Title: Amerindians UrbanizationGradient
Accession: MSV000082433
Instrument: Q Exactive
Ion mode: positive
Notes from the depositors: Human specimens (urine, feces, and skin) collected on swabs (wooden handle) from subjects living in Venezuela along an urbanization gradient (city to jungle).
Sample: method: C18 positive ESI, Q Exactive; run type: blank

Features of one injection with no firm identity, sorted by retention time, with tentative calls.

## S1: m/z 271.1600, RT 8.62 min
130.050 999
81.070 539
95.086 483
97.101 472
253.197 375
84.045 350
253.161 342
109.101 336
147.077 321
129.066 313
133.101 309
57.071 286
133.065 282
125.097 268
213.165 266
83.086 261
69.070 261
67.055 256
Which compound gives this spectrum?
Fragments with one fitting formula: 84.045 C4H6NO+, 69.070 C5H9+, 67.055 C5H7+, 57.071 C4H9+. Commonly read as 84.045 (glutamate or glutamine fragment), though other structures fit. No confident formula. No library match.

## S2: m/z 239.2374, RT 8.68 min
193.101 999
57.070 638 C4H9+
95.086 625 C7H11+
71.086 501 C5H11+
83.086 358 C6H11+
81.070 326 C6H9+
67.055 307 C5H7+
130.050 272
221.154 251
69.070 248 C5H9+
109.101 244 C8H13+
178.078 225
55.055 197 C4H7+
119.086 182
85.101 168 C6H13+
111.081 151 C7H11O+
194.105 141
193.159 138
What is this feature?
Composition C16H31O+; not identified further.

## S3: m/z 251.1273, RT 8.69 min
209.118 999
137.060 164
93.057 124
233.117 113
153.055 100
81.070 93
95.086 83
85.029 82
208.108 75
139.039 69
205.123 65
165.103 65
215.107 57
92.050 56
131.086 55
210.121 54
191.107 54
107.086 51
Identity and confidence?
Likely magnesium adduct ion: MgC14H17N3+.

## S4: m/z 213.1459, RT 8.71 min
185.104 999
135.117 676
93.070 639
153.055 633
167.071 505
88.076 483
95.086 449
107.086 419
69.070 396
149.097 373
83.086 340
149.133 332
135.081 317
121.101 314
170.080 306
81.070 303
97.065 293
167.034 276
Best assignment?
No confident formula. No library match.

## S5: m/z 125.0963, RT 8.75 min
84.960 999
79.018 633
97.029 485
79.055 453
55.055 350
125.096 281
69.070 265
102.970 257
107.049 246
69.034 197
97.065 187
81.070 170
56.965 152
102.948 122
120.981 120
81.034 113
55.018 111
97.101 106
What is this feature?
Composition C8H13O+; not identified further.

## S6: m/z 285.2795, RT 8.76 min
57.070 999 C4H9+
71.086 771 C5H11+
85.101 387 C6H13+
69.070 325 C5H9+
81.070 312 C6H9+
285.283 307 C18H37O2+ (precursor)
89.060 287
103.076 275 C5H11O2+
83.086 246 C6H11+
109.101 241 C8H13+
95.086 231 C7H11+
107.086 215 C8H11+
97.101 205 C7H13+
55.055 183 C4H7+
93.070 140 C7H9+
121.102 130 C9H13+
97.065 123 C6H9O+
67.055 117 C5H7+
Annotation?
Tentatively the lipid FA 16:0 ethyl ester (C18H36O2, [M+H]+).

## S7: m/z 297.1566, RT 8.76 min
181.072 999 C7H9N4O2+
279.144 281
99.081 266 C6H11O+
81.070 148 C6H9+
261.135 106 C13H17N4O2+ loss of 2 H2O
215.050 96
95.086 88 C7H11+
193.072 86 C8H9N4O2+
217.047 75
211.083 71 C8H11N4O3+ loss of C5H10O
57.034 54 C3H5O+
133.065 44 C9H9O+
83.086 42 C6H11+
69.070 39
252.017 39
121.102 37
107.050 37
57.071 36
Annotation?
Ion C13H21N4O4+, likely [M+H]+ of C13H20N4O4; structure open. Likely class: Imidazopyrimidines.
Possible structures for C13H20N4O4 [M+H]+ (probability): 0.14 1-(5,6-dihydroxyhexyl)-3,7-dimethylpurine-2,6-dione, Cn1cnc2c1c(=O)n(CCCCC(O)CO)c(=O)n2C; 0.05 1-(4,5-dihydroxyhexyl)-3,7-dimethylpurine-2,6-dione, CC(O)C(O)CCCn1c(=O)c2c(ncn2C)n(C)c1=O; 0.81 not listed

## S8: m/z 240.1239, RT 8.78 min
193.102 999
57.070 875 C4H9+
95.086 772 C7H11+
130.050 607 C5H8NO3+
71.086 548 C5H11+
81.070 548 C6H9+
83.086 547 C6H11+
67.055 362 C5H7+
85.101 337 C6H13+
69.070 296 C5H9+
109.101 285 C8H13+
194.105 277
55.055 250 C4H7+
84.045 241 C4H6NO+
111.081 228 C7H11O+
178.078 225
126.973 210
91.054 201 C7H7+
What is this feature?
Best ion formula, uncertain: C12H18NO4+. This spectrum alone may not be enough to confirm it.
Possible structures for C12H19NO5 [M+H-H2O]+ (probability): 0.17 2-[[(E)-hept-2-enoyl]amino]pentanedioic acid, CCCCC=CC(=O)NC(CCC(=O)O)C(=O)O; 0.83 not listed

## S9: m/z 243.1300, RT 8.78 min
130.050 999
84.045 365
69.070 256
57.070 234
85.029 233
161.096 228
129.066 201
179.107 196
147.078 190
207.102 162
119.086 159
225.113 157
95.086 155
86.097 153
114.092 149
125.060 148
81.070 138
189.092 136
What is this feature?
Fragments with one fitting formula: 114.092 C6H12NO+, 86.097 C5H12N+. Commonly read as 86.097 (leucine or isoleucine immonium), though other structures fit. No confident formula. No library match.

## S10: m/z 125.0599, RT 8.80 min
84.960 999
79.018 535 C5H3O+ loss of C2H6O
79.055 383 C6H7+ loss of CH2O2
97.029 370 C5H5O2+ loss of C2H4
125.060 355 C7H9O2+ (precursor)
55.055 321 C4H7+ loss of C3H2O2
102.970 259
69.070 224 C5H9+ loss of C2O2
107.049 200 C7H7O+ loss of H2O
69.034 175 C4H5O+ loss of C3H4O
81.070 162 C6H9+ loss of CO2
97.065 138 C6H9O+ loss of CO
56.965 137
120.981 128
102.948 113
55.018 104 C3H3O+ loss of C4H6O
97.101 96
81.034 91 C5H5O+ loss of C2H4O
Identity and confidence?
Ion C7H9O2+, likely [M+H]+ of C7H8O2; structure open.
Possible structures for C7H8O2 [M+H]+ (probability): 0.07 Salicyl alcohol, OCc1ccccc1O; 0.05 Gastrodigenin, OCc1ccc(O)cc1; 0.88 not listed

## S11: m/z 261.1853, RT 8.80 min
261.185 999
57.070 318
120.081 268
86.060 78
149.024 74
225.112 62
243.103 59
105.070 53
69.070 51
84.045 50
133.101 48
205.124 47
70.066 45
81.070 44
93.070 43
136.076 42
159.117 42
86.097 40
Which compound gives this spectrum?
Fragments with one fitting formula: 159.117 C12H15+, 133.101 C10H13+, 105.070 C8H9+, 93.070 C7H9+, 86.097 C5H12N+, 81.070 C6H9+, 70.066 C4H8N+, 69.070 C5H9+, 57.070 C4H9+. No confident formula. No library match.

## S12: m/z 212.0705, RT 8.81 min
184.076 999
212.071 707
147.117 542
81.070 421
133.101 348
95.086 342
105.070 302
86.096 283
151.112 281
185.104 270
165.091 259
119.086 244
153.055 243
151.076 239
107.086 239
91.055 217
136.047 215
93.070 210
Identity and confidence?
Neutral losses: CO to 184.076. Fragments with one fitting formula: 133.101 C10H13+, 93.070 C7H9+, 91.055 C7H7+, 81.070 C6H9+. Commonly read as 91.055 (benzyl or tropylium), though other structures fit. No confident formula. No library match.

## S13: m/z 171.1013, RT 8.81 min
55.055 999 C4H7+
97.101 999 C7H13+ loss of C2H2O3
95.013 793
83.086 749 C6H11+ loss of C3H4O3
89.071 525
69.070 366 C5H9+
72.045 359
97.065 337 C6H9O+ loss of C3H6O2
125.096 304 C8H13O+ loss of CH2O2
79.055 292 C6H7+ loss of C3H8O3
124.039 280
81.070 258 C6H9+ loss of C3H6O3
107.086 257 C8H11+ loss of CH2O2 + H2O
73.029 249 C3H5O2+ loss of C6H10O
55.018 234 C3H3O+
67.055 205 C5H7+
111.044 189 C6H7O2+ loss of C3H8O
96.016 140
Identity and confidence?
Composition C9H15O3+; not identified further.
Possible structures (probability): 0.23 Azelaic acid, O=C(O)CCCCCCCC(=O)O as [M+H-H2O]+; 0.04 3-pentan-3-yloxolane-2,5-dione, CCC(CC)C1CC(=O)OC1=O as [M+H]+; 0.73 not listed

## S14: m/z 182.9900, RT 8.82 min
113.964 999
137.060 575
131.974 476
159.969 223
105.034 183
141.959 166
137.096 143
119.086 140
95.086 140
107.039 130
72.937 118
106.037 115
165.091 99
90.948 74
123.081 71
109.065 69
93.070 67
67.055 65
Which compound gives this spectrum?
Likely inorganic or metal-containing ion. A better scan would help confirm this.

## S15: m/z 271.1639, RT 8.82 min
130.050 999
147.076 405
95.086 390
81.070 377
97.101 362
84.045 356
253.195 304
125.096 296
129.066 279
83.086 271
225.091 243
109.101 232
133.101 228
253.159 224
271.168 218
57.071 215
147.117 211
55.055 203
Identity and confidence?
Fragments with one fitting formula: 147.076 C5H11N2O3+, 133.101 C10H13+, 130.050 C5H8NO3+, 129.066 C5H9N2O2+, 125.096 C8H13O+, 109.101 C8H13+, 97.101 C7H13+, 95.086 C7H11+, 84.045 C4H6NO+, 83.086 C6H11+, 81.070 C6H9+, 57.071 C4H9+, 55.055 C4H7+. Commonly read as 84.045 (glutamate or glutamine fragment), though other structures fit. No confident formula. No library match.
